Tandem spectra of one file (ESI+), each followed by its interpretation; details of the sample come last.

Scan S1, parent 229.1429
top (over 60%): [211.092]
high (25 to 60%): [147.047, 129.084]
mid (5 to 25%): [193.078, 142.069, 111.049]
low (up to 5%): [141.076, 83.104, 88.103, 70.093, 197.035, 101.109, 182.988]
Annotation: Ion formula probably C12H21O4+. This scan alone may not settle the call. Much of the strong signal is not assigned to this ion. Observed at 5.1 min.

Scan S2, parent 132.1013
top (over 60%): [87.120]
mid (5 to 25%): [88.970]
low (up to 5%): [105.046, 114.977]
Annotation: Ion formula probably C6H14NO2+. Much of the strong signal is not assigned to this ion. Observed at 5.0 min.

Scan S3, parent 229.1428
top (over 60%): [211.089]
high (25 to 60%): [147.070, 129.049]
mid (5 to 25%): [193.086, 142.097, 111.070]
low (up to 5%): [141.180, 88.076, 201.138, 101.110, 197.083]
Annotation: Ion formula C12H21O4+; adduct and structure open. This scan alone may not settle the call. Much of the strong signal is not assigned to this ion. Observed at 5.0 min.

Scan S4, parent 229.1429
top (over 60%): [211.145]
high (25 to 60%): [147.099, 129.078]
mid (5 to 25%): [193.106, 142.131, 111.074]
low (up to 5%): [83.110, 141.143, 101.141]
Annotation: Ion formula probably C12H21O4+. This scan alone may not settle the call. Much of the strong signal is not assigned to this ion. Observed at 5.0 min.

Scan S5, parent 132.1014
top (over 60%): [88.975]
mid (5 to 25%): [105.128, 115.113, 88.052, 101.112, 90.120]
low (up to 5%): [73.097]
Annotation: Ion formula probably C6H14NO2+. This scan alone may not settle the call. Much of the strong signal is not assigned to this ion. Observed at 5.1 min.

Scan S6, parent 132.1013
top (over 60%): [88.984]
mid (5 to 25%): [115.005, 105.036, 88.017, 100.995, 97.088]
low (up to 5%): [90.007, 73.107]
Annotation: Ion formula probably C6H14NO2+. This scan alone may not settle the call. Much of the strong signal is not assigned to this ion. Observed at 5.1 min.

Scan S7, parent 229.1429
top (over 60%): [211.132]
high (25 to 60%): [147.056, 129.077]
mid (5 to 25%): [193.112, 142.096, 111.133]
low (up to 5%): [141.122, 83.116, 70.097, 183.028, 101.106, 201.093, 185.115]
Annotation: C12H21O4+; most likely C12H20O4 as [M+H]+. No structure assigned. Observed at 5.1 min.
Peaks: m/z 211.132 C12H19O3+ loss of H2O

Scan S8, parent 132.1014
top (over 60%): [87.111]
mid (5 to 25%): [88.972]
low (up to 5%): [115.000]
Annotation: Ion formula probably C6H14NO2+. Much of the strong signal is not assigned to this ion. Observed at 5.0 min.

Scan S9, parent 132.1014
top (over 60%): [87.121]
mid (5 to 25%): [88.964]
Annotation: Ion formula probably C6H14NO2+. This scan alone may not settle the call. Much of the strong signal is not assigned to this ion. Observed at 5.0 min.

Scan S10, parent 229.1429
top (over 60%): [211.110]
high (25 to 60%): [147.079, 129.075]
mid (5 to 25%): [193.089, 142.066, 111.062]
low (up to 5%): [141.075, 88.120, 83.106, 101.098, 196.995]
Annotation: Ion formula probably C12H21O4+. This scan alone may not settle the call. Much of the strong signal is not assigned to this ion. Observed at 5.1 min.

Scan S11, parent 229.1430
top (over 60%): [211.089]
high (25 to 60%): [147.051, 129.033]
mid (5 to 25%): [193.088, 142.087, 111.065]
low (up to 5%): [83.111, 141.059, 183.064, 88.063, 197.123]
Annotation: Ion formula probably C12H21O4+. This scan alone may not settle the call. Much of the strong signal is not assigned to this ion. Observed at 5.1 min.

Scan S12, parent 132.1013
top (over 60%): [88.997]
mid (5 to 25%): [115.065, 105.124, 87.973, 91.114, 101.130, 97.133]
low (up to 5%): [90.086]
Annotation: Ion formula probably C6H14NO2+. Much of the strong signal is not assigned to this ion. Observed at 5.0 min.

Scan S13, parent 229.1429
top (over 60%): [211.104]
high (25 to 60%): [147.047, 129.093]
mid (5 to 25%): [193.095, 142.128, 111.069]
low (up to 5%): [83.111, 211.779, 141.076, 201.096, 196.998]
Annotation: Ion formula probably C12H21O4+. This scan alone may not settle the call. Much of the strong signal is not assigned to this ion. Observed at 5.0 min.

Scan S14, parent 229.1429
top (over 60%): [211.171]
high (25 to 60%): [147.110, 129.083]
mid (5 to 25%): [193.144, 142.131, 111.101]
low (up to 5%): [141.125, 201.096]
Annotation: Ion formula probably C12H21O4+. This scan alone may not settle the call. Much of the strong signal is not assigned to this ion. Observed at 5.0 min.

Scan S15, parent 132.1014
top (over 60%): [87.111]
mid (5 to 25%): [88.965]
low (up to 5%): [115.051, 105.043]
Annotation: Ion formula probably C6H14NO2+. Much of the strong signal is not assigned to this ion. Observed at 5.0 min.

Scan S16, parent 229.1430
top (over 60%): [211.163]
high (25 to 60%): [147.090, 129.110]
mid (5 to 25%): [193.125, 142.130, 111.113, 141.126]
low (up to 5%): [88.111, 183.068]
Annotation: Ion formula probably C12H21O4+. This scan alone may not settle the call. Much of the strong signal is not assigned to this ion. Observed at 5.1 min.

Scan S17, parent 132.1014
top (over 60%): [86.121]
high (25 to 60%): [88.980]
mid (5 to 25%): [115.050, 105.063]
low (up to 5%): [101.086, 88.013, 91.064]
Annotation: Ion formula probably C6H14NO2+. Much of the strong signal is not assigned to this ion. Observed at 5.1 min.

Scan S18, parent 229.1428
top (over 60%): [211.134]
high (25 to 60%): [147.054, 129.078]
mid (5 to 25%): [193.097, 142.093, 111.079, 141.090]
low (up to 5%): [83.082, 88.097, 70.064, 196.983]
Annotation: C12H21O4+; most likely C12H20O4 as [M+H]+. No structure assigned. Observed at 5.0 min.
Peaks: m/z 211.134 C12H19O3+ loss of H2O; m/z 141.090 C8H13O2+ loss of C4H8O2; m/z 111.079 C7H11O+

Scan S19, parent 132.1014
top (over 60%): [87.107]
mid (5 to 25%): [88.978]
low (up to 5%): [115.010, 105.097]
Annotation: Ion formula probably C6H14NO2+. This scan alone may not settle the call. Much of the strong signal is not assigned to this ion. Observed at 5.0 min.

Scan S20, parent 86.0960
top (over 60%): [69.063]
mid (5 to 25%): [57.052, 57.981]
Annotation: Ion formula C5H12N+; adduct and structure open. This scan alone may not settle the call. Much of the strong signal is not assigned to this ion. Observed at 5.1 min.

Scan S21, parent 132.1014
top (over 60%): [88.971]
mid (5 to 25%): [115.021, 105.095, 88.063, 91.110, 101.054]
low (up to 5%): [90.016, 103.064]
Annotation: Ion formula probably C6H14NO2+. This scan alone may not settle the call. Much of the strong signal is not assigned to this ion. Observed at 5.1 min.

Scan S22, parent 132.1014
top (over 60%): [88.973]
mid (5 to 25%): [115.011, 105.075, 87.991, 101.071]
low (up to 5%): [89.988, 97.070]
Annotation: Ion formula probably C6H14NO2+. Much of the strong signal is not assigned to this ion. Observed at 5.1 min.

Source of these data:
Sample origin: Homo sapiens
Acquired on: LTQ Orbitrap Velos (Thermo Scientific)
Study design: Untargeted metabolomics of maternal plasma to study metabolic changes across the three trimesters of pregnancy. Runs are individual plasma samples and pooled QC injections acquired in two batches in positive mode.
Material: maternal plasma
Project: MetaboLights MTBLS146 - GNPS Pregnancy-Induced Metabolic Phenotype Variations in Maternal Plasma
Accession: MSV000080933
